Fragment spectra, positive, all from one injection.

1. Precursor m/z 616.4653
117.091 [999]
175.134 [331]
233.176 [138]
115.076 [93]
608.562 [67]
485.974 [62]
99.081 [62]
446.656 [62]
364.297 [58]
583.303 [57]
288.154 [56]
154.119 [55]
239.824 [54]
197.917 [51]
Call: [M+NH4]+ of C30H62O11; a weak lead is PPG (10), CC(O)COC(C)COC(C)COC(C)COC(C)COC(C)COC(C)COC(C)COC(C)COC(C)CO or something close to it. Class: Organooxygen compounds. A better scan would help confirm this. RT = 3.9 min.
Annotated peaks: m/z 99.081 C6H11O+ | m/z 115.076 C6H11O2+ | m/z 117.091 C6H13O2+ | m/z 175.134 C9H19O3+ | m/z 233.176 C12H25O4+
Structure candidates for C30H62O11 [M+NH4]+, most likely first: 0.25 PPG (10), CC(O)COC(C)COC(C)COC(C)COC(C)COC(C)COC(C)COC(C)COC(C)COC(C)CO | 0.75 something else

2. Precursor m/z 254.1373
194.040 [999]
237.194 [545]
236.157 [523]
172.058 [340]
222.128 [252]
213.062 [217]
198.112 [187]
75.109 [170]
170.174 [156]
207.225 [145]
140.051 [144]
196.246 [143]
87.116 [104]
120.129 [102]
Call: Ion formula probably C11H21NNaO4+. Another ion of the same compound would help confirm this. Some main peaks are unassigned, so the spectrum may be mixed. RT = 3.2 min

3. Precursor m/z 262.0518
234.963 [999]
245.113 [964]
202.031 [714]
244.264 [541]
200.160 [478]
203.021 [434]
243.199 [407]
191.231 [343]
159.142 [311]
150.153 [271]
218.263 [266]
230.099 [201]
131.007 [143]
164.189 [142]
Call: Ion formula probably C11H13NNaO3S+. Another ion of the same compound would help confirm this. Some main peaks are unassigned, so the spectrum may be mixed. RT = 3.2 min

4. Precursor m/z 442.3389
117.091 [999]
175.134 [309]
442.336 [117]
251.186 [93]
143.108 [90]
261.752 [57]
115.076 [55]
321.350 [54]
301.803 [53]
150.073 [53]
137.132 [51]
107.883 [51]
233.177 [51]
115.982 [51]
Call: [M+NH4]+ of C21H44O8; best candidate, uncertain: PPG (7), CC(O)COC(C)COC(C)COC(C)COC(C)COC(C)COC(C)CO. A better scan would help confirm this. RT = 3.2 min.
Annotated peaks: m/z 115.076 C6H11O2+ | m/z 117.091 C6H13O2+ | m/z 137.132 C10H17+ | m/z 143.108 C8H15O2+ | m/z 175.134 C9H19O3+ | m/z 251.186 C12H27O5+ (loss of C9H21NO3) | m/z 442.336 C21H48NO8+ precursor
Structure candidates for C21H44O8 [M+NH4]+, most likely first: 0.52 PPG (7), CC(O)COC(C)COC(C)COC(C)COC(C)COC(C)COC(C)CO | 0.48 something else

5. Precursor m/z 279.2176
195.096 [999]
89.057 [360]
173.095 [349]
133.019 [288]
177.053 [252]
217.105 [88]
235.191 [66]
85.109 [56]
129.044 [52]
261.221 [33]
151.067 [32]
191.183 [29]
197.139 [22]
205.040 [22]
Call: The ion is C14H31O5+. A better scan would help confirm this. Some main peaks are unassigned, so the spectrum may be mixed. RT = 3.7 min

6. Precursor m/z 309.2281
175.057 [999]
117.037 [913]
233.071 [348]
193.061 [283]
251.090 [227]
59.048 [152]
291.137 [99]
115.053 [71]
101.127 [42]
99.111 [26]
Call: The ion is C15H33O6+. A better scan would help confirm this. Some main peaks are unassigned, so the spectrum may be mixed. RT = 2.9 min

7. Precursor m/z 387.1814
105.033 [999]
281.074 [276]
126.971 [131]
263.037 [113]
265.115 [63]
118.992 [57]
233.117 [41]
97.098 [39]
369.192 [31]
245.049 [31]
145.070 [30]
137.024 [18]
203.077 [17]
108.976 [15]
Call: Ion formula probably C22H27O6+. Another ion of the same compound would help confirm this. RT = 3.6 min

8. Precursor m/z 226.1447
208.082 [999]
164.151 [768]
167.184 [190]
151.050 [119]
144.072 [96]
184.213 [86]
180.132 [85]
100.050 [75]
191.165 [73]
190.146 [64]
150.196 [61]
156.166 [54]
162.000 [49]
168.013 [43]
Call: Ion formula probably C12H20NO3+. A better scan would help confirm this. Some main peaks are unassigned, so the spectrum may be mixed. RT = 3.0 min

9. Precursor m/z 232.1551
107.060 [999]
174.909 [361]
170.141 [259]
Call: Ion formula probably C11H22NO4+. Some main peaks are unassigned, so the spectrum may be mixed. RT = 3.2 min

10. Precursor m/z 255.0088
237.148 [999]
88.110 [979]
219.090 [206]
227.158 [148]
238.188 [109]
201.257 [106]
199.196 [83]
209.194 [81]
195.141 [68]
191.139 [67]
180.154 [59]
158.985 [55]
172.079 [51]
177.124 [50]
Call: Ion formula probably C10H11N2S3+. A better scan would help confirm this. Some main peaks are unassigned, so the spectrum may be mixed. RT = 3.5 min

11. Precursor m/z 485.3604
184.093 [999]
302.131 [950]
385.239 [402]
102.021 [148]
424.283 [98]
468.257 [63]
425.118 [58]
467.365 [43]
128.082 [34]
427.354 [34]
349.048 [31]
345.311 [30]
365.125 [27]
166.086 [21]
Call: The ion is C26H49N2O6+. A better scan would help confirm this. Some main peaks are unassigned, so the spectrum may be mixed. RT = 3.4 min

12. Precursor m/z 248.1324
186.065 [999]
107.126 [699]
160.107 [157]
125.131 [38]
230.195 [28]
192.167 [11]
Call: Ion formula probably C11H22NO3S+. A better scan would help confirm this. Some main peaks are unassigned, so the spectrum may be mixed. RT = 3.4 min

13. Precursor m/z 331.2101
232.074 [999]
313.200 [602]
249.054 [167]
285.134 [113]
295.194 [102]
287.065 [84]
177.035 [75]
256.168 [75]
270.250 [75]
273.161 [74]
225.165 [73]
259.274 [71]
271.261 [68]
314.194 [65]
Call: The ion is C15H32NaO6+. Another ion of the same compound would help confirm this. Some main peaks are unassigned, so the spectrum may be mixed. RT = 2.9 min

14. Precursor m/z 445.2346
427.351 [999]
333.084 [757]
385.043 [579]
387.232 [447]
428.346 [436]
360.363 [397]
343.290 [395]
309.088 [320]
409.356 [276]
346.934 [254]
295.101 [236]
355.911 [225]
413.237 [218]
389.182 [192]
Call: Unassigned. RT = 3.5 min

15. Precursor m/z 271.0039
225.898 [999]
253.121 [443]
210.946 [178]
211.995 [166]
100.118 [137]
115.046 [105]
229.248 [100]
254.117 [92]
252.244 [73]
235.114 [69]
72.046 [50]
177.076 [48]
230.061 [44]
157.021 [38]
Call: Reads as inorganic or metal-containing ion. A better scan would help confirm this. RT = 3.8 min

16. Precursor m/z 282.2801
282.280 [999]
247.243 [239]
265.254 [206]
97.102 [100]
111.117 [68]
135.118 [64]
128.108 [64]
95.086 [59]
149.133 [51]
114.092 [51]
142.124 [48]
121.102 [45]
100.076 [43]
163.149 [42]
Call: Tentatively the lipid FA 18:1 amide (C18H35NO, [M+H]+). RT = 2.9 min.
Annotated peaks: m/z 95.086 C7H11+ (loss of C11H25NO) | m/z 97.102 C7H13+ (loss of C11H23NO) | m/z 100.076 C5H10NO+ (loss of C13H26) | m/z 111.117 C8H15+ (loss of C10H21NO) | m/z 114.092 C6H12NO+ (loss of C12H24) | m/z 121.102 C9H13+ (loss of C9H23NO) | m/z 128.108 C7H14NO+ (loss of C11H22) | m/z 135.118 C10H15+ (loss of C8H21NO) | m/z 142.124 C8H16NO+ (loss of C10H20) | m/z 149.133 C11H17+ (loss of C7H19NO) | m/z 247.243 C18H31+ (loss of H2O + NH3) | m/z 265.254 C18H33O+ (loss of NH3) | m/z 282.280 C18H36NO+ precursor

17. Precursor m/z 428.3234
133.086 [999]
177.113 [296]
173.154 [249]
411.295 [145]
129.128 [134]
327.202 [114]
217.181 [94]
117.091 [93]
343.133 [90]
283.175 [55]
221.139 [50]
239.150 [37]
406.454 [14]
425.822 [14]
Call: [M+NH4]+ of C20H42O8; best candidate, uncertain: CCCCCCOCCOCCOCCOCCOCCOCCOCCO. Class: Organooxygen compounds. RT = 3.5 min.
Annotated peaks: m/z 117.091 C6H13O2+ | m/z 129.128 C8H17O+ | m/z 133.086 C6H13O3+ | m/z 173.154 C10H21O2+ | m/z 177.113 C8H17O4+ | m/z 217.181 C12H25O3+ | m/z 221.139 C10H21O5+ | m/z 283.175 C12H27O7+ (loss of C8H19NO) | m/z 327.202 C14H31O8+ (loss of C6H15N)
Structure candidates for C20H42O8 [M+NH4]+, most likely first: 0.51 CCCCCCOCCOCCOCCOCCOCCOCCOCCO | 0.10 CCC(C)CCOCCOCCOCCOCCOCCOCCOCCO | 0.06 CC(C)(C)CCOCCOCCOCCOCCOCCOCCOCCO | 0.03 CCCC(C)COCCOCCOCCOCCOCCOCCOCCO | 0.30 something else

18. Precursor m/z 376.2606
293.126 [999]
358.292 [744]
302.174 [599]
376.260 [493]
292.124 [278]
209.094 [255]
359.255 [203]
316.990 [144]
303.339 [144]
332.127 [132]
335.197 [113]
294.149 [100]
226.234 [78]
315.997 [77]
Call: Ion formula probably C21H34N3O3+. A better scan would help confirm this. Some main peaks are unassigned, so the spectrum may be mixed. RT = 3.8 min

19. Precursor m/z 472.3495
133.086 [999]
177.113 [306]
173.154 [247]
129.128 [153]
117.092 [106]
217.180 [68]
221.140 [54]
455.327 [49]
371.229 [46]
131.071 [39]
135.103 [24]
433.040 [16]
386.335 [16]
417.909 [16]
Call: [M+NH4]+ of C22H46O9; best candidate, uncertain: CCCCCCOCCOCCOCCOCCOCCOCCOCCOCCO. Class: Organooxygen compounds. RT = 3.5 min.
Annotated peaks: m/z 117.092 C6H13O2+ | m/z 129.128 C8H17O+ | m/z 133.086 C6H13O3+ | m/z 173.154 C10H21O2+ | m/z 177.113 C8H17O4+ | m/z 217.180 C12H25O3+ | m/z 221.140 C10H21O5+ | m/z 371.229 C16H35O9+ (loss of C6H15N)
Structure candidates for C22H46O9 [M+NH4]+, most likely first: 0.66 CCCCCCOCCOCCOCCOCCOCCOCCOCCOCCO | 0.08 CCC(C)CCOCCOCCOCCOCCOCCOCCOCCOCCO | 0.26 something else

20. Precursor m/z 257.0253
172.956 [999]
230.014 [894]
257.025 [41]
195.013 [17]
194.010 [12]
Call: Likely formula C11H10Cl2N2O ([M+H]+, ion C11H11Cl2N2O+). RT = 3.2 min.
Annotated peaks: m/z 172.956 C7H3Cl2O+ (loss of C4H8N2) | m/z 230.014 C10H10Cl2NO+ (loss of HCN) | m/z 257.025 C11H11Cl2N2O+ precursor

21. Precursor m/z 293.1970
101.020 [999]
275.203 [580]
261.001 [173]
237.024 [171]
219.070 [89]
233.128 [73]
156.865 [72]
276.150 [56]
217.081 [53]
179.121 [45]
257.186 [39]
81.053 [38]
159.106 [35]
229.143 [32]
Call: The ion is C14H29O6+. A better scan would help confirm this. Some main peaks are unassigned, so the spectrum may be mixed. RT = 3.1 min

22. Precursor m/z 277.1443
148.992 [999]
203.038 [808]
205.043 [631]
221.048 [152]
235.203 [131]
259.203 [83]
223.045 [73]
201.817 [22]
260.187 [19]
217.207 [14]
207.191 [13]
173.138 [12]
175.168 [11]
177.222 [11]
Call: The ion is C16H21O4+. A better scan would help confirm this. Some main peaks are unassigned, so the spectrum may be mixed. RT = 3.8 min

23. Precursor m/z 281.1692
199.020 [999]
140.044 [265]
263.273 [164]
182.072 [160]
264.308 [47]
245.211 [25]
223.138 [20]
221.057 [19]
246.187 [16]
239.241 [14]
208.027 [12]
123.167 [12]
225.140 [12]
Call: Ion formula probably C15H25N2OS+. A better scan would help confirm this. Some main peaks are unassigned, so the spectrum may be mixed. RT = 3.9 min

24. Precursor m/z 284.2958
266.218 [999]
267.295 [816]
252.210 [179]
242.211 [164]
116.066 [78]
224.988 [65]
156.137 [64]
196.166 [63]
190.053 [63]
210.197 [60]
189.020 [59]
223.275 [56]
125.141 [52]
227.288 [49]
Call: Ion formula probably C18H38NO+. Some main peaks are unassigned, so the spectrum may be mixed. RT = 3.7 min

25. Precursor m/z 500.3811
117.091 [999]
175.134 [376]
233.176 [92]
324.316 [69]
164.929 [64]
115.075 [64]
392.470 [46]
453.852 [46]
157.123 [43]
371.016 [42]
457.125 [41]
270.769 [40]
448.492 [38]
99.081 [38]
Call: Likely PPG (8), CC(O)COC(C)COC(C)COC(C)COC(C)COC(C)COC(C)COC(C)CO (C24H50O9, [M+NH4]+). RT = 3.3 min.
Annotated peaks: m/z 115.075 C6H11O2+ | m/z 117.091 C6H13O2+ | m/z 157.123 C9H17O2+ | m/z 175.134 C9H19O3+ | m/z 233.176 C12H25O4+
Structure candidates for C24H50O9 [M+NH4]+, most likely first: 0.77 PPG (8), CC(O)COC(C)COC(C)COC(C)COC(C)COC(C)COC(C)COC(C)CO | 0.23 something else

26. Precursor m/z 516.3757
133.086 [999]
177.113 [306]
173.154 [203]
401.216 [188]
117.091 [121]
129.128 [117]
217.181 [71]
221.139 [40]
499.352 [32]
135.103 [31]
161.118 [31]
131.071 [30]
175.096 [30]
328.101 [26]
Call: [M+NH4]+ of C24H50O10; best candidate, uncertain: CCCCCCOCCOCCOCCOCCOCCOCCOCCOCCOCCO. RT = 3.5 min.
Annotated peaks: m/z 117.091 C6H13O2+ | m/z 129.128 C8H17O+ | m/z 133.086 C6H13O3+ | m/z 173.154 C10H21O2+ | m/z 177.113 C8H17O4+ | m/z 217.181 C12H25O3+
Structure candidates for C24H50O10 [M+NH4]+, most likely first: 0.61 CCCCCCOCCOCCOCCOCCOCCOCCOCCOCCOCCO | 0.03 CCC(C)CCOCCOCCOCCOCCOCCOCCOCCOCCOCCO (in silico) | 0.36 something else

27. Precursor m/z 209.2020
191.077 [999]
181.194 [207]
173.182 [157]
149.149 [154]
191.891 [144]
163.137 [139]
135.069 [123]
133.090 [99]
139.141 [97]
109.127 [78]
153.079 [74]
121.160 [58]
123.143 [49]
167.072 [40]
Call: Ion formula probably C13H25N2+. A better scan would help confirm this. Some main peaks are unassigned, so the spectrum may be mixed. RT = 3.3 min

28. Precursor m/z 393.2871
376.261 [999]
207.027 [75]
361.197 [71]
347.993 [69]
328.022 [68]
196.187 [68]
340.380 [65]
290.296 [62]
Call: Ion formula probably C21H37N4O3+. RT = 3.8 min.
Annotated peaks: m/z 376.261 C21H34N3O3+ (loss of NH3)

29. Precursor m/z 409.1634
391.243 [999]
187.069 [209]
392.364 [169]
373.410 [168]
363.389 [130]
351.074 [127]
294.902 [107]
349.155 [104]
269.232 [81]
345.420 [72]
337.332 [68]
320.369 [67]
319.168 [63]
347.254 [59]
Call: Ion formula probably C22H26NaO6+. Some main peaks are unassigned, so the spectrum may be mixed. RT = 3.6 min

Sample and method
Sample origin: Homo sapiens
Mass spectrometer: LTQ Orbitrap Velos
Sample metadata: material: cells; strain: HEK293T-ACE2; treatment: SARS-CoV-2 infection (USA-WA1/2020)
Dataset: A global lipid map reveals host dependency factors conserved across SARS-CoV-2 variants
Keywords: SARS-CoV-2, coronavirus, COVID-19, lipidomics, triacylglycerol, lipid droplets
